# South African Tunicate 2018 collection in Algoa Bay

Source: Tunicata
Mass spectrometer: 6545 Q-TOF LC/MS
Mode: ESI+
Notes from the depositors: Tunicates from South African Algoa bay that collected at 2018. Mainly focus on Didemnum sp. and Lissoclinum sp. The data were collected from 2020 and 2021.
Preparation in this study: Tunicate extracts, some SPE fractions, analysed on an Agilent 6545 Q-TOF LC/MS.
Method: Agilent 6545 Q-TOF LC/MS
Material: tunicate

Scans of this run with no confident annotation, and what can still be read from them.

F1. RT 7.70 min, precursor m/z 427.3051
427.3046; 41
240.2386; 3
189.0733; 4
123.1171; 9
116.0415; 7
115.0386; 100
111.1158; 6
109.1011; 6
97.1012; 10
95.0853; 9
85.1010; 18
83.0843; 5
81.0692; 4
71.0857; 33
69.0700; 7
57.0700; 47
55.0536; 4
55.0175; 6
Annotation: Candidate ion formulas, none certain: C24H43O6+ (score 0.72, explains 77%). If right, neutral C24H42O6, [M+H]+. Under C24H43O6+: peaks explained: 123.1171 C9H15+, 115.0386 C5H7O3+, 111.1158 C8H15+, 109.1011 C8H13+, 97.1012 C7H13+, 95.0853 C7H11+, 85.1010 C6H13+, 81.0692 C6H9+, 71.0857 C5H11+, 69.0700 C5H9+, 57.0700 C4H9+, 55.0536 C4H7+, 55.0175 C3H3O+.

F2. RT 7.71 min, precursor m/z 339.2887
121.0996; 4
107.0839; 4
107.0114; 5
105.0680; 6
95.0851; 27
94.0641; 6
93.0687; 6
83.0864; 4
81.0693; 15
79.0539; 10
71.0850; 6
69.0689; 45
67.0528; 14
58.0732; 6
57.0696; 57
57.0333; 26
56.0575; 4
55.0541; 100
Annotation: C21H39O3+; most likely C21H38O3 as [M+H]+. No structure assigned. Estimated probability 0.78.
Annotated peaks: 55.0541 C4H7+; 57.0333 C3H5O+; 57.0696 C4H9+; 69.0689 C5H9+; 71.0850 C5H11+; 79.0539 C6H7+; 81.0693 C6H9+; 95.0851 C7H11+
Ranked candidates for C21H38O3 [M+H]+: Glycidyl oleate, CCCCCCCCC=CCCCCCCCC(=O)OCC1CO1: 0.37; something else: 0.63

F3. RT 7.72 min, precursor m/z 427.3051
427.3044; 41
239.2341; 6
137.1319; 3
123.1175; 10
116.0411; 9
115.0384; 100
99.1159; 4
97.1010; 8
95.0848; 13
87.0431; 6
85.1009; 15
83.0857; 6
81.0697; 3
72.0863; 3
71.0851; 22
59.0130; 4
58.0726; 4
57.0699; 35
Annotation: Candidate ion formulas, none certain: C24H43O6+ (score 0.79, explains 76%). If right, neutral C24H42O6, [M+H]+. Under C24H43O6+: main product ions: 123.1175 C9H15+, 115.0384 C5H7O3+, 97.1010 C7H13+, 95.0848 C7H11+, 87.0431 C4H7O2+, 85.1009 C6H13+, 83.0857 C6H11+, 71.0851 C5H11+, 59.0130 C2H3O2+, 57.0699 C4H9+.

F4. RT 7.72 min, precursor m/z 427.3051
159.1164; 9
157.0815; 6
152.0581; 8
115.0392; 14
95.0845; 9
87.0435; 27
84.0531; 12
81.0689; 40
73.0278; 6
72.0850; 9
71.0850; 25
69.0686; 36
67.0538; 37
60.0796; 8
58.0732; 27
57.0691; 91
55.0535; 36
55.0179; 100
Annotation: Candidate ion formulas, none certain: C24H43O6+ (score 0.73, explains 66%). If right, neutral C24H42O6, [M+H]+. Under C24H43O6+: fragments: 159.1164 C12H15+, 115.0392 C5H7O3+, 87.0435 C4H7O2+, 81.0689 C6H9+, 73.0278 C3H5O2+, 71.0850 C5H11+, 67.0538 C5H7+, 57.0691 C4H9+, 55.0535 C4H7+, 55.0179 C3H3O+.

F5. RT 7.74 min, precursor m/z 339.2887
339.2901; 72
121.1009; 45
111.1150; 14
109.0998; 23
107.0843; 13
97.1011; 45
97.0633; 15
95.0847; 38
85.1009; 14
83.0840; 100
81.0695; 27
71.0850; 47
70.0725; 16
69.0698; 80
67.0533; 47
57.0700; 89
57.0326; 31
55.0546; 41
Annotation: Composition C21H39O3+; not identified further. Likely class: Glycerolipids. Estimated probability 1.00.
Annotated peaks: 55.0546 C4H7+; 57.0326 C3H5O+; 57.0700 C4H9+; 67.0533 C5H7+; 69.0698 C5H9+; 71.0850 C5H11+; 81.0695 C6H9+; 85.1009 C6H13+; 95.0847 C7H11+; 97.1011 C7H13+; 121.1009 C9H13+; 339.2901 C21H39O3+ precursor

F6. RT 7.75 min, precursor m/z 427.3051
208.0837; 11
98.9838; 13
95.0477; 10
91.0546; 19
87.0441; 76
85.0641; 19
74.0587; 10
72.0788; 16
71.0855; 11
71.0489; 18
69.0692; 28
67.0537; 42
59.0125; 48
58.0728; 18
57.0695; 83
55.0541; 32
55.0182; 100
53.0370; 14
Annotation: Low-mass fragments fit 91.0546 C7H7+, 87.0441 C4H7O2+, 71.0855 C5H11+, 69.0692 C5H9+, 67.0537 C5H7+, 59.0125 C2H3O2+, 57.0695 C4H9+, 55.0541 C4H7+, 55.0182 C3H3O+.

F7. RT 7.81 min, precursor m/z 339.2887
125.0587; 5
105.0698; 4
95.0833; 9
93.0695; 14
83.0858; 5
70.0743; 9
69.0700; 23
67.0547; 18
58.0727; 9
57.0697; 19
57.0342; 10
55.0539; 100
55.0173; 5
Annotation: C21H39O3+; most likely C21H38O3 as [M+H]+. No structure assigned. Estimated probability 0.78.
Annotated peaks: 55.0173 C3H3O+; 55.0539 C4H7+; 57.0342 C3H5O+; 57.0697 C4H9+; 67.0547 C5H7+; 69.0700 C5H9+; 83.0858 C6H11+; 93.0695 C7H9+; 105.0698 C8H9+; 125.0587 C7H9O2+
Ranked candidates for C21H38O3 [M+H]+: Glycidyl oleate, CCCCCCCCC=CCCCCCCCC(=O)OCC1CO1: 0.36; something else: 0.64

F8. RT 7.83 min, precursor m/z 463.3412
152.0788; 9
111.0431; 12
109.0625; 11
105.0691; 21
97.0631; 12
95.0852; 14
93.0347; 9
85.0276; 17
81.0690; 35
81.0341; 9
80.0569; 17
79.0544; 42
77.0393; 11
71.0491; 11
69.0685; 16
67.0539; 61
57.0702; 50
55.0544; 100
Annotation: Tentative composition C28H47O5+. Estimated probability 0.65.
Annotated peaks: 55.0544 C4H7+; 57.0702 C4H9+; 67.0539 C5H7+; 71.0491 C4H7O+; 77.0393 C6H5+; 79.0544 C6H7+; 81.0341 C5H5O+; 81.0690 C6H9+; 85.0276 C4H5O2+; 95.0852 C7H11+; 105.0691 C8H9+; 111.0431 C6H7O2+
